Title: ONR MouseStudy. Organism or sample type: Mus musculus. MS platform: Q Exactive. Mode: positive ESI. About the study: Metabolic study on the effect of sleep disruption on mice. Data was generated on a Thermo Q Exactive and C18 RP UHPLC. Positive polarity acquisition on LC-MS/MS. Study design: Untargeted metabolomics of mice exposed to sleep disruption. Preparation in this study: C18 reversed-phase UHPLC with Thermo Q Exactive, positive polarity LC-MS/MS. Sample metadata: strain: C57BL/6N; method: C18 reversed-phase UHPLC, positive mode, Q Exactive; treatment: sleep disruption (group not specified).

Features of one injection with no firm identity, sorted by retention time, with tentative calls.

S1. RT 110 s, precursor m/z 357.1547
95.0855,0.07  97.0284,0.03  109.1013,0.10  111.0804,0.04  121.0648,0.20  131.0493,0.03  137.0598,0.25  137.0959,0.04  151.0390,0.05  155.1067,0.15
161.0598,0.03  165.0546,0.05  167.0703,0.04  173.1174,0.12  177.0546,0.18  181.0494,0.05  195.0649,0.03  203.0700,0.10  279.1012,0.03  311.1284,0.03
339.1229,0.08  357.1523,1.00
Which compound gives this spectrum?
Candidate ion formulas, none certain: C18H21N4O4+ (97% of fragment height). Top candidate: [M+H]+ of C18H20N4O4. Assuming C18H21N4O4+: fragment formulas: 203.0700 C12H11O3+, 195.0649 C10H11O4+, 181.0494 C9H9O4+, 177.0546 C10H9O3+, 167.0703 C9H11O3+, 165.0546 C9H9O3+, 161.0598 C10H9O2+, 155.1067 C9H15O2+, 151.0390 C8H7O3+, 137.0959 C9H13O+, 131.0493 C9H7O+, 111.0804 C7H11O+, 109.1013 C8H13+, 97.0284 C5H5O2+, 95.0855 C7H11+. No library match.

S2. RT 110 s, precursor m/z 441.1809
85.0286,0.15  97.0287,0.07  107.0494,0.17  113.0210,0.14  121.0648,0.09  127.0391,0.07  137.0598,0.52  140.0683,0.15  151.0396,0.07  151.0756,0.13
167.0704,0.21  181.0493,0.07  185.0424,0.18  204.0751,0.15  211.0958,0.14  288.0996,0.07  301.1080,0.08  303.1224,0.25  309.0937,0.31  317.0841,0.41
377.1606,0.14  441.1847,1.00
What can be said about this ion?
Fragments with one fitting formula: 127.0391 C6H7O3+, 107.0494 C7H7O+, 97.0287 C5H5O2+, 85.0286 C4H5O2+. No confident formula. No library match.

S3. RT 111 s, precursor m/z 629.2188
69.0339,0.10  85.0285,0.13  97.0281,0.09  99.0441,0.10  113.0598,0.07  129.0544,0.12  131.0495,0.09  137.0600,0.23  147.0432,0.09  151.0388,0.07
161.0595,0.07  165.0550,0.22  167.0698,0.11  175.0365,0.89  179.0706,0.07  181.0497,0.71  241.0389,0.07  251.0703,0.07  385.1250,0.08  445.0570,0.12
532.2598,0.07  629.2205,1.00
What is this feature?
Fragments with one fitting formula: 85.0285 C4H5O2+, 69.0339 C4H5O+. No confident formula. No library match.

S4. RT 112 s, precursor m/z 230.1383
91.0543,0.12[C7H7+]  93.0699,0.13[C7H9+]  105.0699,0.43[C8H9+]  109.0649,0.26[C7H9O+]  111.0441,0.13[C6H7O2+]  121.0648,0.47  133.0648,0.71[C9H9O+ loss of C2H11NO3]  135.0805,0.12[C9H11O+ loss of C2H9NO3]  137.0597,0.15  149.0598,0.32[C9H9O2+ loss of C2H11NO2]
151.0753,0.37[C9H11O2+ loss of C2H9NO2]  155.0703,0.31[C8H11O3+ loss of C3H9NO]  161.0598,0.18  167.0703,0.22[C9H11O3+ loss of C2H9NO]  169.0498,0.14  169.0860,0.62[C9H13O3+ loss of C2H7NO]  179.0703,0.17  193.0861,0.12  195.0652,1.00  196.0686,0.12
211.0965,0.12  213.0757,0.39
Best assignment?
Ion C11H20NO4+, likely [M+NH4]+ of C11H16O4; structure open. Estimated probability 0.99.

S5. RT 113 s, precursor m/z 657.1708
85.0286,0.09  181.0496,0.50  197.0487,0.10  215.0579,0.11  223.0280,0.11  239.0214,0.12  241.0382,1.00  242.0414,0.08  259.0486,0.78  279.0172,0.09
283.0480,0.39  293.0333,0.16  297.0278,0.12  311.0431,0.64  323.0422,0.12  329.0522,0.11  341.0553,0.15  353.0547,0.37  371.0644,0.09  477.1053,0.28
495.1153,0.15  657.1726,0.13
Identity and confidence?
Neutral losses: C6H12O6 to 477.1053. Fragments with one fitting formula: 85.0286 C4H5O2+. No confident formula. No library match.

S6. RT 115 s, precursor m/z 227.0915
55.0183,0.06[C3H3O+]  73.0287,0.45[C3H5O2+]  95.0491,0.04  121.0647,0.04  123.0439,0.13[C7H7O2+]  140.0467,0.47[C7H8O3+•]  141.0499,0.04  149.0598,0.04  153.0546,0.03  155.0702,0.94[C8H11O3+ loss of C3H4O2]
156.0737,0.09  166.0580,0.04  167.0703,0.14[C9H11O3+ loss of C2H4O2]  177.0546,0.06[C10H9O3+ loss of CH6O2]  181.0494,1.00[C9H9O4+ loss of C2H6O]  182.0528,0.11  209.0807,0.31[C11H13O4+ loss of H2O]  210.0841,0.04  227.0915,0.21[precursor]
What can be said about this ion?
Likely COc1cc(C(=O)CCO)cc(OC)c1O (C11H14O5, [M+H]+). Estimated probability 0.73.
Candidates for C11H14O5 [M+H]+, with the chance of each: 0.73 COc1cc(C(=O)CCO)cc(OC)c1O; 0.27 not listed

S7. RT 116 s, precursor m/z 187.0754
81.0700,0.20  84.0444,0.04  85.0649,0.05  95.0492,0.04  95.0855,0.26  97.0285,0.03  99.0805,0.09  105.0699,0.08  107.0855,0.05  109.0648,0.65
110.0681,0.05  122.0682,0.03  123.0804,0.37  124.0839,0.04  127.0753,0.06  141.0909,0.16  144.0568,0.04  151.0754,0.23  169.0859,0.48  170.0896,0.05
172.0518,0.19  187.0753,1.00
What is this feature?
Tentative composition C12H11O2+.

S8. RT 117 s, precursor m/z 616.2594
85.0285,0.11[C4H5O2+]  107.0490,0.12[C7H7O+]  167.0704,0.86[C9H11O3+]  173.0598,0.29[C11H9O2+]  181.0497,0.15[C9H9O4+]  187.0755,0.11[C12H11O2+]  205.0859,0.51[C12H13O3+]  217.0859,0.43[C13H13O3+]  229.0858,0.12[C14H13O3+]  247.0964,0.22[C14H15O4+]
265.1062,0.13[C14H17O5+]  291.1006,0.11[C19H15O3+]  315.0854,0.19[C17H15O6+]  323.1277,0.13[C20H19O4+]  330.1095,0.63[C18H18O6+•]  331.1145,0.18  351.1229,0.22  368.1259,0.11  383.1490,1.00  384.1526,0.25
401.1594,0.48  402.1613,0.10
What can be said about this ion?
Ion C28H42NO14+, likely [M+NH4]+ of C28H38O14; structure open. Estimated probability 0.96.

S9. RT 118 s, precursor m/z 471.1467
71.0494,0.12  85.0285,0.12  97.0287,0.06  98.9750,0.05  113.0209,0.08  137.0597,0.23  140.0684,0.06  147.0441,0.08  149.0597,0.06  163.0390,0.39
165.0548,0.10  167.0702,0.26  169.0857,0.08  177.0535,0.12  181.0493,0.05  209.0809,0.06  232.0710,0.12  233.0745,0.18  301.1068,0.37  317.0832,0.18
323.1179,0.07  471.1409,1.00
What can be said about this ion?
Fragments with one fitting formula: 97.0287 C5H5O2+, 85.0285 C4H5O2+, 71.0494 C4H7O+. No confident formula. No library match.

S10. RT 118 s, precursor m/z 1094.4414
119.0489,0.15[C8H7O+]  131.0492,0.79[C9H7O+]  133.0646,0.09[C9H9O+]  137.0597,1.00  147.0441,0.11[C9H7O2+]  151.0752,0.19[C9H11O2+]  161.0598,1.00[C10H9O2+]  163.0755,0.66[C10H11O2+]  175.0756,0.34[C11H11O2+]  179.0703,0.23[C10H11O3+]
187.0753,0.47[C12H11O2+]  189.0910,0.14[C12H13O2+]  205.0851,0.17[C12H13O3+]  217.0863,0.22[C13H13O3+]  279.1015,0.11[C18H15O3+]  291.1018,0.16[C19H15O3+]  309.1099,0.11  311.1268,0.32[C19H19O4+]  323.1275,0.28[C20H19O4+]  341.1384,0.79[C20H21O5+]
342.1412,0.10  359.1488,0.11[C20H23O6+]
Identity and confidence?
Ion C52H72NO24+, likely [2M+NH4]+ of C26H34O12; structure open. This ion alone may not settle the call. Estimated probability 0.87.

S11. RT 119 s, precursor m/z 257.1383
57.0340,0.08[C3H5O+]  75.0443,0.04[C3H7O2+]  105.0699,0.16[C8H9+]  133.0648,0.67[C9H9O+]  134.0681,0.07  137.0597,1.00  138.0630,0.09  163.0754,0.07[C10H11O2+ loss of C3H10O3]  165.0911,0.35[C10H13O2+ loss of C3H8O3]  166.0945,0.04
175.0754,0.05[C11H11O2+ loss of C2H10O3]  182.0529,0.05  183.1015,0.06[C10H15O3+ loss of C3H6O2]
What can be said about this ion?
Tentatively 2-[4-(3-Hydroxypropyl)-2-methoxyphenoxy]-1,3-propanediol, COc1cc(CCCO)ccc1OC(CO)CO (C13H20O5, [M+H]+). Class: Phenol ethers. Estimated probability 0.64.
Candidates for C13H20O5 [M+H]+, with the chance of each: 0.64 2-[4-(3-Hydroxypropyl)-2-methoxyphenoxy]-1,3-propanediol, COc1cc(CCCO)ccc1OC(CO)CO; 0.36 not listed

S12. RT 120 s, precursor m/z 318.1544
81.0700,0.13[C6H9+]  85.0286,0.16[C4H5O2+]  91.0542,0.15[C7H7+]  105.0698,0.26[C8H9+]  115.0387,0.14[C5H7O3+]  121.0645,0.25  131.0490,0.21[C9H7O+]  136.1126,0.14  137.0598,0.52  149.0601,0.18[C9H9O2+]
151.0388,0.19[C8H7O3+]  151.0753,0.23[C9H11O2+]  153.0541,0.15[C8H9O3+]  165.0547,0.18[C9H9O3+]  167.0705,0.18[C9H11O3+]  175.0753,0.14[C11H11O2+]  177.0547,0.21  179.0703,0.14  181.0495,1.00  209.0809,0.59[C11H13O4+]
223.0600,0.51[C11H11O5+ loss of C3H13NO2]  286.1071,0.17
Best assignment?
Ion C14H24NO7+, likely [M+NH4]+ of C14H20O7; structure open. Estimated probability 0.93.

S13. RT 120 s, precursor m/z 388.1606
55.0183,0.11[C3H3O+]  89.0597,0.05[C4H9O2+]  95.0855,0.05[C7H11+]  103.0541,0.04[C8H7+]  121.0647,0.04  131.0491,0.27[C9H7O+]  137.0596,0.04  145.0283,0.04[C9H5O2+]  149.0597,0.06[C9H9O2+]  149.0961,0.04
151.0389,0.03  163.0753,0.11[C10H11O2+]  165.0546,0.04[C9H9O3+]  177.0545,0.24[C10H9O3+]  191.0701,0.12[C11H11O3+]  207.1380,0.05[C13H19O2+]  209.0808,1.00[C11H13O4+]  210.0841,0.13
Annotation?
[M+NH4]+ of C17H22O9; probably sinapaldehyde glucoside, COc1cc(C=CC=O)cc(OC)c1OC1OC(CO)C(O)C(O)C1O or a near isomer. Estimated probability 0.85.
Candidates for C17H22O9 [M+NH4]+, with the chance of each: 0.44 sinapaldehyde glucoside, COc1cc(C=CC=O)cc(OC)c1OC1OC(CO)C(O)C(O)C1O; 0.56 not listed

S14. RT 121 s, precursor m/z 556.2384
85.0285,0.08[C4H5O2+]  119.0490,0.25[C8H7O+]  131.0491,1.00[C9H7O+]  132.0523,0.09  133.0647,0.13[C9H9O+]  137.0596,0.94  147.0439,0.13[C9H7O2+]  151.0753,0.26[C9H11O2+]  161.0596,0.75[C10H9O2+]  162.0645,0.09
163.0753,0.59[C10H11O2+]  175.0752,0.26[C11H11O2+]  179.0701,0.22[C10H11O3+]  187.0752,0.32[C12H11O2+]  189.0907,0.12[C12H13O2+]  205.0857,0.13[C12H13O3+]  217.0860,0.14[C13H13O3+]  291.1008,0.12[C19H15O3+]  309.1112,0.08  311.1268,0.17
323.1272,0.15  341.1382,0.22
What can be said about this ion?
[M+NH4]+ of C26H34O12; a weak lead is COc1cc(C(OC2OC(CO)C(O)C(O)C2O)C(CO)Oc2ccc(C=CCO)cc2OC)ccc1O or something close to it. Estimated probability 0.53.
Candidates for C26H34O12 [M+NH4]+, with the chance of each: 0.30 Citrusin A, COc1cc(C=CCO)ccc1OC(CO)C(O)c1ccc(OC2OC(CO)C(O)C(O)C2O)c(OC)c1; 0.13 COc1ccc(C(OC2OC(CO)C(O)C(O)C2O)C(CO)Oc2ccc(C=CCO)cc2OC)cc1O; 0.11 COc1cc(C(OC2OC(CO)C(O)C(O)C2O)C(CO)Oc2ccc(C=CCO)cc2OC)ccc1O; 0.07 COc1cc(C(O)C(CO)Oc2ccc(C=CCOC3OC(CO)C(O)C(O)C3O)cc2OC)ccc1O; 0.07 COc1cc(C(O)C(COC2OC(CO)C(O)C(O)C2O)Oc2ccc(C=CCO)cc2OC)ccc1O; 0.32 not listed

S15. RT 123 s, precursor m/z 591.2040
131.0492,0.07[C9H7O+]  137.0597,0.05  140.0685,0.06  151.0388,0.04[C8H7O3+]  155.0703,0.04[C8H11O3+]  165.0546,0.12[C9H9O3+]  167.0703,0.20[C9H11O3+]  177.0544,0.04[C10H9O3+]  181.0495,0.14[C9H9O4+]  183.0651,0.05[C9H11O4+]
189.0520,0.12[C9H10NaO3+]  202.0596,0.11[C10H11NaO3+•]  205.0471,0.39[C9H10NaO4+]  209.0806,0.08[C11H13O4+]  249.0736,0.04[C11H14NaO5+]  249.9922,0.04  307.1146,0.05[C14H20NaO6+]  381.1156,0.09  395.1312,0.10  429.1518,0.39[C21H26NaO8+]
430.1553,0.08  591.2043,1.00[precursor]
Annotation?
[M+Na]+ of C27H36O13; a weak lead is Citrusin B, COc1cc(C(O)C(CO)Oc2c(OC)cc(C=CCO)cc2OC)ccc1OC1OC(CO)C(O)C(O)C1O or something close to it. Estimated probability 0.50.

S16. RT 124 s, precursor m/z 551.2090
85.0284,0.13[C4H5O2+]  103.0544,0.11[C8H7+]  105.0700,0.16[C8H9+]  131.0491,0.67[C9H7O+]  133.0648,0.26[C9H9O+]  137.0598,0.24  151.0390,0.26[C8H7O3+]  161.0597,1.00[C10H9O2+]  162.0638,0.13  163.0753,0.33[C10H11O2+]
165.0547,0.25[C9H9O3+]  166.0577,0.11  167.0699,0.12[C9H11O3+]  179.0705,0.17[C10H11O3+]  181.0492,0.12[C9H9O4+]  191.0700,0.43[C11H11O3+]  193.0851,0.21[C11H13O3+]  205.0471,0.87  209.0806,0.11[C11H13O4+]  293.0985,0.25
307.1141,0.32  551.2105,0.65[precursor]
Annotation?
Tentative composition C27H35O12+. A better scan would help confirm this. Estimated probability 0.79.

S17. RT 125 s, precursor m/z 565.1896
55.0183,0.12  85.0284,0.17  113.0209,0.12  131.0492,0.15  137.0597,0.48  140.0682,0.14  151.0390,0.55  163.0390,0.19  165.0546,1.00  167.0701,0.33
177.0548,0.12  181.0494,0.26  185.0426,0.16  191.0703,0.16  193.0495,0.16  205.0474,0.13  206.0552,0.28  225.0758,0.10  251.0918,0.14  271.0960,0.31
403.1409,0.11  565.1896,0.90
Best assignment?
Fragments with one fitting formula: 85.0284 C4H5O2+, 55.0183 C3H3O+. No confident formula. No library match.

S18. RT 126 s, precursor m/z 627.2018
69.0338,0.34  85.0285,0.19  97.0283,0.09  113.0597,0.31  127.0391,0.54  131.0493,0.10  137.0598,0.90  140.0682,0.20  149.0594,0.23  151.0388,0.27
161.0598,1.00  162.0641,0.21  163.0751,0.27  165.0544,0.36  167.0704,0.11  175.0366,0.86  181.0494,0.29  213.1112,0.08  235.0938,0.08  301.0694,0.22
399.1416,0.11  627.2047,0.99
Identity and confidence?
Fragments with one fitting formula: 85.0285 C4H5O2+, 69.0338 C4H5O+. Candidate ion formulas, none certain: C30H36NaO13+ (96% of fragment height). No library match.

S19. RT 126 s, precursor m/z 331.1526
107.0493,0.21[C7H7O+]  121.0647,1.00  137.0598,0.95  138.0631,0.25  149.0599,0.23[C9H9O2+]  151.0390,0.19[C8H7O3+]  151.0753,0.87[C9H11O2+]  161.0597,0.19[C10H9O2+]  163.0752,0.28[C10H11O2+]  167.0709,0.16[C9H11O3+]
175.0754,0.24[C11H11O2+]  176.0795,0.23  180.0652,0.27  188.0789,0.22  189.0913,0.30[C12H13O2+]  212.0924,0.24  227.1067,0.25[C15H15O2+]  253.0851,0.18[C16H13O3+ loss of C3H10O2]  255.1020,0.26[C16H15O3+ loss of C3H8O2]  285.1104,0.15[C17H17O4+ loss of C2H6O]
287.1270,0.21[C17H19O4+ loss of C2H4O]  300.1235,0.17
Best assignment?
Ion C19H23O5+, likely [M+H]+ of C19H22O5; structure open. Estimated probability 0.81.
Candidates for C19H22O5 [M+H]+, with the chance of each: 0.19 Tetrahydrosappanone A Trimethyl Ether, COc1ccc2c(c1)OCC(Cc1ccc(OC)c(OC)c1)C2O; 0.81 not listed

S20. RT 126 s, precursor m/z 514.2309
123.0441,0.29[C7H7O2+]  131.0492,0.78[C9H7O+]  137.0597,0.41  140.0681,0.13  147.0441,0.18[C9H7O2+]  149.0598,0.15[C9H9O2+]  151.0393,0.19[C8H7O3+]  151.0756,0.12[C9H11O2+]  155.0702,0.45[C8H11O3+]  161.0598,0.11[C10H9O2+]
163.0754,1.00[C10H11O2+]  167.0703,0.87[C9H11O3+]  175.0753,0.27[C11H11O2+]  177.0546,0.30[C10H9O3+]  181.0498,0.15[C9H9O4+]  183.0652,0.87[C9H11O4+]  193.0858,0.35[C11H13O3+]  203.0703,0.13[C12H11O3+]  225.0753,0.20[C11H13O5+]  317.1363,0.16[C18H21O5+]
339.1209,0.14  375.1440,0.19
What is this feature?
Tentative composition C24H36NO11+. A better scan would help confirm this. Estimated probability 0.70.

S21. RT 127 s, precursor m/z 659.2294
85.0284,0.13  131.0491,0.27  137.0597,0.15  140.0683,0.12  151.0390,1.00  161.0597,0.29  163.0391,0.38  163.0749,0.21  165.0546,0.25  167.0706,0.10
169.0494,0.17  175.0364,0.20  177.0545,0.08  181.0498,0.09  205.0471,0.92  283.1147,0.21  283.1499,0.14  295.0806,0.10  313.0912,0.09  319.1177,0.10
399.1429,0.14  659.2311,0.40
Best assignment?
Fragments with one fitting formula: 85.0284 C4H5O2+. Candidate ion formulas, none certain: C31H40NaO14+ (96% of fragment height). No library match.

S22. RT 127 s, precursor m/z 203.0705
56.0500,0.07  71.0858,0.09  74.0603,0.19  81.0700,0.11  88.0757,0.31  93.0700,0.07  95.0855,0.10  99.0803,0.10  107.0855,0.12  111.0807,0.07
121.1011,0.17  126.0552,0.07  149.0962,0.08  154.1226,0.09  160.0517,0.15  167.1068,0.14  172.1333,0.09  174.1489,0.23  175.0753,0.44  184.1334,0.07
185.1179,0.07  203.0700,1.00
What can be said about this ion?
Tentative composition C12H11O3+.
